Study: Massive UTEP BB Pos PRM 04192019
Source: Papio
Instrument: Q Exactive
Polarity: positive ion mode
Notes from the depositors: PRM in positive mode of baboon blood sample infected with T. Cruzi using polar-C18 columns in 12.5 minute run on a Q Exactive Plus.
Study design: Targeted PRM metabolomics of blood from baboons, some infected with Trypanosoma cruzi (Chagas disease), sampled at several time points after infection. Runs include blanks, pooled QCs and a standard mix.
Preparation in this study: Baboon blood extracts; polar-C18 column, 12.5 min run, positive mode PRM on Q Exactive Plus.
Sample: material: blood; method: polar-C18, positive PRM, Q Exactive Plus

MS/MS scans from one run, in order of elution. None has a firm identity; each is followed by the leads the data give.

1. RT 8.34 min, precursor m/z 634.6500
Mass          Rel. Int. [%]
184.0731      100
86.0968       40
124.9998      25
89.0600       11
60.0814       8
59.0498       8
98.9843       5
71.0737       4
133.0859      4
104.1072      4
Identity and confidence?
Low-mass fragments fit 89.0600 C4H9O2+, 86.0968 C5H12N+, 60.0814 C3H10N+, 59.0498 C3H7O+.

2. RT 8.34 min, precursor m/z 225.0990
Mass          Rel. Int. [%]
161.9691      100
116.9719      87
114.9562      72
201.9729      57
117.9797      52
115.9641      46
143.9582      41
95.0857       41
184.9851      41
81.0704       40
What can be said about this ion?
Likely inorganic or metal-containing ion. This scan alone may not settle the call. Estimated probability 0.78.

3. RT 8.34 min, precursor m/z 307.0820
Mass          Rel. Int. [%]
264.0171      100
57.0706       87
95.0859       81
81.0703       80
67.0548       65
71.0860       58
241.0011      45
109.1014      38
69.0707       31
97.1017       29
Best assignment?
Ion formula probably C16H11N4O3+. This spectrum alone may not be enough to confirm it.

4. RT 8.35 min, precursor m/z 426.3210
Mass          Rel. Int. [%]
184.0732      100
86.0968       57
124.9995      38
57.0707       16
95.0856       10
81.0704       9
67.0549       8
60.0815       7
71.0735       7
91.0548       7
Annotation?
Low-mass fragments fit 95.0856 C7H11+, 91.0548 C7H7+, 86.0968 C5H12N+, 81.0704 C6H9+, 67.0549 C5H7+, 60.0815 C3H10N+, 57.0707 C4H9+.

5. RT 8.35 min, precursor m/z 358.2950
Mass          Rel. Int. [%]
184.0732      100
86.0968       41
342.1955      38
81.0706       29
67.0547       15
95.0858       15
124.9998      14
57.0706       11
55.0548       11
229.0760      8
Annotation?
Low-mass fragments fit 95.0858 C7H11+, 86.0968 C5H12N+, 81.0706 C6H9+, 67.0547 C5H7+, 57.0706 C4H9+, 55.0548 C4H7+.

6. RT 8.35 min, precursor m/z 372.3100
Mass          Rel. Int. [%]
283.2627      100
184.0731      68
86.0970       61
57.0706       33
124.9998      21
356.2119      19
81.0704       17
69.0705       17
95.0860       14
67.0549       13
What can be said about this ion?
Low-mass fragments fit 95.0860 C7H11+, 86.0970 C5H12N+, 81.0704 C6H9+, 69.0705 C5H9+, 67.0549 C5H7+, 57.0706 C4H9+.

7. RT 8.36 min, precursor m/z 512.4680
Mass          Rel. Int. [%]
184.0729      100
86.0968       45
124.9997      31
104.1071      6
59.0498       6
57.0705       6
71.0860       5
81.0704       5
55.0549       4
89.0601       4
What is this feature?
Low-mass fragments fit 104.1071 C5H14NO+, 86.0968 C5H12N+, 71.0860 C5H11+, 59.0498 C3H7O+, 57.0705 C4H9+.

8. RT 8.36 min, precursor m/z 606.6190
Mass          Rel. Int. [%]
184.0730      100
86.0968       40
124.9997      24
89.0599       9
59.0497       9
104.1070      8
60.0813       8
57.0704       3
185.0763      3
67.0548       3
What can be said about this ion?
Low-mass fragments fit 104.1070 C5H14NO+, 89.0599 C4H9O2+, 86.0968 C5H12N+, 60.0813 C3H10N+, 59.0497 C3H7O+.
